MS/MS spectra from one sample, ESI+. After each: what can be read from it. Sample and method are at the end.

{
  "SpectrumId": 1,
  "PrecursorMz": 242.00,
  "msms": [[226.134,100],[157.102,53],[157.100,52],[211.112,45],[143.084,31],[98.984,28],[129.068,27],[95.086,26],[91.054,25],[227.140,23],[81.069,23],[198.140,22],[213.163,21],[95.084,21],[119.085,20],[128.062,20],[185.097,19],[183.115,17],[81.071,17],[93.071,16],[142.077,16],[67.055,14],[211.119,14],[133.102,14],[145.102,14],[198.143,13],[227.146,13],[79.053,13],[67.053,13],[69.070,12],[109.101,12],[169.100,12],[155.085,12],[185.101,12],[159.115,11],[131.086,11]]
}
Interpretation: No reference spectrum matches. Formula: undetermined. Retention 14.1 min.

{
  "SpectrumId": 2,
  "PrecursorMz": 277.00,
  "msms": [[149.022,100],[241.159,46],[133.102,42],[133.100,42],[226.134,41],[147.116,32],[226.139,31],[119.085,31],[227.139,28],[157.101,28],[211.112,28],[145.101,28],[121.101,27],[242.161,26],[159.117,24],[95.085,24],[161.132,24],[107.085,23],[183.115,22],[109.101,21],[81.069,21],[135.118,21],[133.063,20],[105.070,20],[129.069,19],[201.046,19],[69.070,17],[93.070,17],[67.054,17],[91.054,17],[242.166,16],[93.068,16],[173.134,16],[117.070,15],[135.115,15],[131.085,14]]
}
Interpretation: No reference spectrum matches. Formula: undetermined. Small ions: 93.070 C7H9+, 91.054 C7H7+, 69.070 C5H9+. Often a marker: 91.054 (benzyl or tropylium); isomers are possible. Retention 14.1 min.

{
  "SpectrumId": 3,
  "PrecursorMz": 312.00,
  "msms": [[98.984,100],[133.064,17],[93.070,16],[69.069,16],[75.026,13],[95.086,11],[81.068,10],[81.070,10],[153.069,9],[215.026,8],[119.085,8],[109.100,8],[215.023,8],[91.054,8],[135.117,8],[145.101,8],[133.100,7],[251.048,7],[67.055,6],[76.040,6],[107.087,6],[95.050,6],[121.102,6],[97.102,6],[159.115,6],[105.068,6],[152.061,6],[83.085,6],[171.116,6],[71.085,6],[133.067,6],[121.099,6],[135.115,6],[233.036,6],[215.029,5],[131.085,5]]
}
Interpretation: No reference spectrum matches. Formula: undetermined. Small ions: 97.102 C7H13+, 95.086 C7H11+, 93.070 C7H9+, 91.054 C7H7+, 81.070 C6H9+, 76.040 C2H6NO2+, 67.055 C5H7+. Retention 14.1 min.

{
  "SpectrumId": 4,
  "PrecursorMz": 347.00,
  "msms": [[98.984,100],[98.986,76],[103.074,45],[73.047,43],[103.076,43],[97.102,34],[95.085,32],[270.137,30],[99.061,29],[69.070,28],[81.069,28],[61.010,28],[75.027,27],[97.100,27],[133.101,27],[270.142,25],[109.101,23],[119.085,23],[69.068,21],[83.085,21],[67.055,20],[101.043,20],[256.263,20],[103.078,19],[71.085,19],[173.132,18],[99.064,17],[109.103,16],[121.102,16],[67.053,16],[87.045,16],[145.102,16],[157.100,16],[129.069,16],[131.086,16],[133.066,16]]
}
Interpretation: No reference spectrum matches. Formula: undetermined. Small ions: 109.101 C8H13+, 97.102 C7H13+, 87.045 C4H7O2+, 69.070 C5H9+, 67.055 C5H7+. Retention 14.1 min.

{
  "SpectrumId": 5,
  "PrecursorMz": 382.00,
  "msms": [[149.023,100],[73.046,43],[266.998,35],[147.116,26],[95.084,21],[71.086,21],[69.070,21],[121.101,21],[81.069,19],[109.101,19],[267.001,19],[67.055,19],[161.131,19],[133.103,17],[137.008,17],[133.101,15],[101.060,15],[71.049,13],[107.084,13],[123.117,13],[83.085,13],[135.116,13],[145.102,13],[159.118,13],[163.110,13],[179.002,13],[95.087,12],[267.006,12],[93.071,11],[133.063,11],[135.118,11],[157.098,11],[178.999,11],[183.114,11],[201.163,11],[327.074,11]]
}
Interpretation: Reads as metal adduct ion. A better scan would help confirm this. Confidence 0.93. Retention 14.1 min.

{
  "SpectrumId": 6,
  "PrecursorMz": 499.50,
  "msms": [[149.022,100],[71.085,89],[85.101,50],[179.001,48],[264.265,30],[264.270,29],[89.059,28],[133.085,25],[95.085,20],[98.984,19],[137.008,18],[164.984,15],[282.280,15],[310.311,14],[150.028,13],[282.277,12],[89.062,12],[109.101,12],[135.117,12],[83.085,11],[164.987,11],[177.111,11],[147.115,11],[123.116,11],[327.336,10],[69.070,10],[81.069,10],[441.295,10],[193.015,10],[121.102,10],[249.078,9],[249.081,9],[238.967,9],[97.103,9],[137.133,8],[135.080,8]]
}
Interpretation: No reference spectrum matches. Formula: undetermined. Small ions: 137.133 C10H17+, 135.117 C10H15+, 109.101 C8H13+, 85.101 C6H13+, 83.085 C6H11+, 69.070 C5H9+. Retention 14.1 min.

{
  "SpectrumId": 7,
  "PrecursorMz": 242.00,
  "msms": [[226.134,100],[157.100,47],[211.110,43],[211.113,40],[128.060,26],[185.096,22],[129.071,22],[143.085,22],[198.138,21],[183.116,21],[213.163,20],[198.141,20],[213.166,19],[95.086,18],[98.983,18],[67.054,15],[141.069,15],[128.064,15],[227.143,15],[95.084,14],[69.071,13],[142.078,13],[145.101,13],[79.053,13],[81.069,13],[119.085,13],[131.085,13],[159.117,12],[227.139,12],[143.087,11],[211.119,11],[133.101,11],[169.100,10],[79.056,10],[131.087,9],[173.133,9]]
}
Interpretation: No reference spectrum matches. Formula: undetermined. Retention 14.1 min.

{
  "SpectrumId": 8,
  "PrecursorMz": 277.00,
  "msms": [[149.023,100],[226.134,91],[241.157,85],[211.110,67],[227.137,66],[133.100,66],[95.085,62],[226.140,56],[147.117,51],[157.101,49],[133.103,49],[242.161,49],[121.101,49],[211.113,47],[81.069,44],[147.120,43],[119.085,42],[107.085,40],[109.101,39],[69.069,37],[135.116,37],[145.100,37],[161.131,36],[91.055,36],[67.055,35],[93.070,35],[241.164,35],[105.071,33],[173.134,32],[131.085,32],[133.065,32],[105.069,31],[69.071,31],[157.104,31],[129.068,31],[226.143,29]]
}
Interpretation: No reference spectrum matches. Formula: undetermined. Small ions: 93.070 C7H9+, 67.055 C5H7+. Retention 14.1 min.

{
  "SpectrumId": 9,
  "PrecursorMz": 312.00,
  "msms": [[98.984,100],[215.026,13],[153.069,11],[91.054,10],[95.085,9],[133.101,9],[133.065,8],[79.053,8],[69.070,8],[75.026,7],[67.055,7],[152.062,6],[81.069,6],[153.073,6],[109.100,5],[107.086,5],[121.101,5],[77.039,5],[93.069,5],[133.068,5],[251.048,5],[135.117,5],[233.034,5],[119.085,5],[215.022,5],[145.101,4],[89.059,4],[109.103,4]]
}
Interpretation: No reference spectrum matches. Formula: undetermined. Small ions: 91.054 C7H7+, 77.039 C6H5+, 69.070 C5H9+, 67.055 C5H7+. Retention 14.1 min.

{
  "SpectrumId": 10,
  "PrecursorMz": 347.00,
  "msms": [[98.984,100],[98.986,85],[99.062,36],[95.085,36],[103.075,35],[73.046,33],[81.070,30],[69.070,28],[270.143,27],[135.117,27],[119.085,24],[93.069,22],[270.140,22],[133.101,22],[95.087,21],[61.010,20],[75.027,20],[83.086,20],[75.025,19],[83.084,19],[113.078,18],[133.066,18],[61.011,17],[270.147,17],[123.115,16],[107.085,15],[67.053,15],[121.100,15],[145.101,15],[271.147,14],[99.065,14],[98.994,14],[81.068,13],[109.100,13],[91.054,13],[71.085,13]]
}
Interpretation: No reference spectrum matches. Formula: undetermined. Small ions: 135.117 C10H15+, 107.085 C8H11+, 103.075 C5H11O2+, 91.054 C7H7+, 81.070 C6H9+, 69.070 C5H9+. Retention 14.1 min.

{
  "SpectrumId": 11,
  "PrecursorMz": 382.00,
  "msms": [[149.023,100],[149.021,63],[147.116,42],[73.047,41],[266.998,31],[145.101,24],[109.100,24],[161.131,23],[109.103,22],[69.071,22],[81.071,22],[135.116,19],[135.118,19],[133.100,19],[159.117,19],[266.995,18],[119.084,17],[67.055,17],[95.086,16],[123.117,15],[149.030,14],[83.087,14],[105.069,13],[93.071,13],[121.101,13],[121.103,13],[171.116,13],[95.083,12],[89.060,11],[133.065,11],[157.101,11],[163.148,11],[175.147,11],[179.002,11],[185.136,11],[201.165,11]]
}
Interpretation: Reads as metal adduct ion. A better scan would help confirm this. Confidence 0.93. Retention 14.1 min.

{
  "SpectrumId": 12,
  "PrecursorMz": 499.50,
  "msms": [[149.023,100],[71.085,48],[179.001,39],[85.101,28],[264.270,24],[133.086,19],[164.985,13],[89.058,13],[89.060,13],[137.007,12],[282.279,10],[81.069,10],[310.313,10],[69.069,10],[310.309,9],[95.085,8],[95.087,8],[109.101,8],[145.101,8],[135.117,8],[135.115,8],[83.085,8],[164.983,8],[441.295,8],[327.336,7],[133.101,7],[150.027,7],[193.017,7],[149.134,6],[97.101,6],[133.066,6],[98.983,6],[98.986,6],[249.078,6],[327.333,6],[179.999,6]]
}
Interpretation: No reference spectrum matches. Formula: undetermined. Small ions: 135.117 C10H15+, 109.101 C8H13+, 89.060 C4H9O2+, 85.101 C6H13+. Retention 14.1 min.

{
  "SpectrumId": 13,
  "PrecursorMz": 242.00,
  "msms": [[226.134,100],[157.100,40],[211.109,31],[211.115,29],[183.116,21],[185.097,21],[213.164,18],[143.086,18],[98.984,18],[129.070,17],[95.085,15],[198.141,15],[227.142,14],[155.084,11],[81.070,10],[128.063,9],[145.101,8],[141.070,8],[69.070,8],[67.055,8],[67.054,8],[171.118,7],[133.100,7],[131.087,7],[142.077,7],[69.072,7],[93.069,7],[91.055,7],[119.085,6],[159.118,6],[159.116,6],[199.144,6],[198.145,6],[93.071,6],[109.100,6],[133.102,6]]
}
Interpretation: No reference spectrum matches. Formula: undetermined. Retention 14.1 min.

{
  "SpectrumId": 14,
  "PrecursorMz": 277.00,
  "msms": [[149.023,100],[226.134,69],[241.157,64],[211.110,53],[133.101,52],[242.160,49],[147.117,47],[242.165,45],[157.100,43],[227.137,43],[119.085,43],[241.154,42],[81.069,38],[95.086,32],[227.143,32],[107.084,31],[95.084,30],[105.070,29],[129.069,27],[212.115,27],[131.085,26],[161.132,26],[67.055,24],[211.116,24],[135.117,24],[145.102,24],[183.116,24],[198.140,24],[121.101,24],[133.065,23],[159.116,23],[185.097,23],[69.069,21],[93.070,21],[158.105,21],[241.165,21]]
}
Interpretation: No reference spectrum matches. Formula: undetermined. Small ions: 93.070 C7H9+, 67.055 C5H7+. Retention 14.1 min.

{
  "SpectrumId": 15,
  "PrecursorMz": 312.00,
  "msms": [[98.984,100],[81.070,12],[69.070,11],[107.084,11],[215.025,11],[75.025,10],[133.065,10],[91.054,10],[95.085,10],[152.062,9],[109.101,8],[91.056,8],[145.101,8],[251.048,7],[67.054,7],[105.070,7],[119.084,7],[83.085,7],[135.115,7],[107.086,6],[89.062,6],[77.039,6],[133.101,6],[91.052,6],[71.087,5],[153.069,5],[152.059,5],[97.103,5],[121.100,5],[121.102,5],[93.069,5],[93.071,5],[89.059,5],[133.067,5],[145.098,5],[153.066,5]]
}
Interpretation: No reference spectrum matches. Formula: undetermined. Small ions: 109.101 C8H13+, 105.070 C8H9+, 91.054 C7H7+, 81.070 C6H9+, 77.039 C6H5+, 69.070 C5H9+. Retention 14.1 min.

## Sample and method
Study organism: Water
Method: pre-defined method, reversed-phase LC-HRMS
Material: drinking water passive sampler extract
Accession: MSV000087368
